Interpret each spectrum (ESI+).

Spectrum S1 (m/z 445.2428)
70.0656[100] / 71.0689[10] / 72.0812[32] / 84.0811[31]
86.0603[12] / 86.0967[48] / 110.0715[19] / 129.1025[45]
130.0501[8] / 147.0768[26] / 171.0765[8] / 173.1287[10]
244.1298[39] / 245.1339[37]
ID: Small ions: 173.1287 C8H17N2O2+, 171.0765 C7H11N2O3+, 147.0768 C5H11N2O3+, 130.0501 C5H8NO3+, 129.1025 C6H13N2O+, 110.0715 C5H8N3+, 86.0967 C5H12N+, 86.0603 C4H8NO+, 84.0811 C5H10N+, 72.0812 C4H10N+, 70.0656 C4H8N+. Often a marker: 110.0715 (histidine immonium), 86.0967 (leucine or isoleucine immonium), 84.0811 (lysine or pipecolate immonium); isomers are possible. Retention time: 40 s.

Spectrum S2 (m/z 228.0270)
84.0447[31] C4H6NO+ / 130.0502[100] C5H8NO3+ / 141.1024[6] / 169.0973[5]
211.0724[7] / 211.1081[11]
ID: Ion C5H11NO7P+, likely [M+H]+ of C5H10NO7P; structure open. Retention time: 46 s.
Candidates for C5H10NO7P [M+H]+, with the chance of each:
0.29 gamma-Glutamyl phosphate, NC(CCC(=O)OP(=O)(O)O)C(=O)O
0.04 2-(phosphonoamino)pentanedioic acid, O=C(O)CCC(NP(=O)(O)O)C(=O)O
0.04 alpha-glutamyl phosphate, NC(CCC(=O)O)C(=O)OP(=O)(O)O
0.63 none of these

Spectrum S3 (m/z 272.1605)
70.0656[95] C4H8N+ / 72.0812[10] C4H10N+ / 84.0811[5] C5H10N+ / 86.0967[10] C5H12N+
90.0551[6] C3H8NO2+ / 127.0869[100] C6H11N2O+ / 129.1023[7] C6H13N2O+ / 155.0818[54] C7H11N2O2+
159.0770[5] C6H11N2O3+ / 173.0931[4] C7H13N2O3+ / 175.1196[4] / 215.1393[20] C10H19N2O3+
255.1341[6] C12H19N2O4+ / 272.1605[16] precursor
ID: [M+H]+ of C12H21N3O4; a weak lead is Gly-Pro-Val, CC(C)C(NC(=O)C1CCCN1C(=O)CN)C(=O)O or something close to it. Retention time: 58 s.
Candidates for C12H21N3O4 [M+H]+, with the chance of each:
0.68 Gly-Pro-Val, CC(C)C(NC(=O)C1CCCN1C(=O)CN)C(=O)O
0.32 none of these

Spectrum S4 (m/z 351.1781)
70.0656[33] C4H8N+ / 72.0814[12] C4H10N+ / 84.0446[15] C4H6NO+ / 86.0603[29] C4H8NO+
86.0967[41] C5H12N+ / 101.0713[9] C4H9N2O+ / 120.0811[41] C8H10N+ / 130.0502[66] C5H8NO3+
143.1178[9] C7H15N2O+ / 147.0768[100] C5H11N2O3+ / 177.1026[36] C10H13N2O+ / 189.1237[14] C8H17N2O3+
231.1346[22] C10H19N2O4+ / 267.1345[41] C13H19N2O4+
ID: Ion formula probably C14H27N2O8+. Retention time: 65 s.

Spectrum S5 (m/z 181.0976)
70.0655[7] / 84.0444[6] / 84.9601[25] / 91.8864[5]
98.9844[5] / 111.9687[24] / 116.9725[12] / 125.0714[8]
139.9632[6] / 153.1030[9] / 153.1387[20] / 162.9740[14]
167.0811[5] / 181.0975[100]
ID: Ion formula probably C9H13N2O2+. This spectrum alone may not be enough to confirm it. Retention time: 74 s.

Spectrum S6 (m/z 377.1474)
57.0341[7] C3H5O+ / 69.0340[11] C4H5O+ / 70.0656[40] C4H8N+ / 72.0813[20] C4H10N+
86.0967[21] C5H12N+ / 99.0443[6] C5H7O2+ / 115.0869[5] C5H11N2O+ / 120.0658[8] C4H10NO3+
169.1337[7] C9H17N2O+ / 185.1651[12] / 216.0779[9] C11H10N3O2+ / 226.1194[5] C10H16N3O3+
243.0883[100] C12H11N4O2+ / 377.1465[73] precursor
ID: Tentatively Riboflavin, Cc1cc2nc3c(=O)[nH]c(=O)nc-3n(CC(O)C(O)C(O)CO)c2cc1C (C17H20N4O6, [M+H]+). Retention time: 260 s.
Candidates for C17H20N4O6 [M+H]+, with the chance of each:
0.68 Riboflavin, Cc1cc2nc3c(=O)[nH]c(=O)nc-3n(CC(O)C(O)C(O)CO)c2cc1C
0.08 Cc1cc2nc(-c3nnco3)c(=O)n(CC(O)C(O)C(O)CO)c2cc1C
0.07 Cc1cccc2c1nc1c(=O)n(C)c(=O)nc-1n2CC(O)C(O)C(O)CO
0.06 Cc1cc2nc3[nH]c(=O)n(CC(O)C(O)C(O)CO)c(=O)c3nc2cc1C
0.11 none of these

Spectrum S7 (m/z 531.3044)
70.0656[97] C4H8N+ / 71.0689[17] / 120.0811[16] C8H10N+ / 121.0845[5]
127.0869[42] C6H11N2O+ / 128.0905[13] / 155.0817[37] C7H11N2O2+ / 156.0860[11]
229.1553[100] C11H21N2O3+ / 230.1586[70] / 303.1532[4] / 377.2276[4]
ID: Ion formula probably C24H43N4O9+. Another ion of the same compound would help confirm this. Retention time: 314 s.

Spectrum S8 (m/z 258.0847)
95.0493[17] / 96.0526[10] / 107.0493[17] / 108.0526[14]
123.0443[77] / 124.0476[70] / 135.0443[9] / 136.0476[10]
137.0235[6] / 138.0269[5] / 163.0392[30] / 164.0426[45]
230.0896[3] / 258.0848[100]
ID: Ion formula C15H13O4+; adduct and structure open. The selected precursor is its M+1 isotope peak. Retention time: 405 s.

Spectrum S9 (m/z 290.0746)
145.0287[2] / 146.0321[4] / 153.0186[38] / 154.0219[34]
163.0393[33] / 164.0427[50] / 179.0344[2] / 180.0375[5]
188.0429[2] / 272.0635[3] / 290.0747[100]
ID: Ion formula probably C15H13O6+. The selected precursor is its M+1 isotope peak. Retention time: 409 s.

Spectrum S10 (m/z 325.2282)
148.0765[3] C9H10NO+ / 167.0861[7] C13H11+ / 176.1074[36] C11H14NO+ / 179.0858[5] C14H11+
195.0814[8] C14H11O+ / 205.0655[7] / 223.0759[19] / 233.0603[15]
251.0714[11] / 251.1059[8] / 281.1651[31] C18H21N2O+ / 292.7194[2]
296.1895[16] C19H24N2O+• / 325.2283[100] precursor
ID: Ion formula probably C21H29N2O+. This spectrum alone may not be enough to confirm it. Retention time: 662 s.

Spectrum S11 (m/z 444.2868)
91.8893[6] / 106.0654[19] C7H8N+ / 132.0446[9] C8H6NO+ / 150.0554[100] C8H8NO2+
194.1172[5] C11H16NO2+ / 234.9507[4] / 269.0915[7] / 287.1047[14]
305.1133[9] / 327.7784[5] / 425.7469[5]
ID: Ion formula probably C25H38N3O4+. Retention time: 681 s.

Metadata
Acquired on: Q Exactive
Preparation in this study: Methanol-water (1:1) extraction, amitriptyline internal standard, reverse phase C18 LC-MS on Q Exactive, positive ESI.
Run details: medium: diluted BHI; setting: anaerobic; extract: methanol-water (1:1); run type: medium control; treatment: reference chemical mix; time: 24 h; method: C18 reverse phase, positive ESI, Q Exactive
Study: Bacteroides thetaiotaomicron
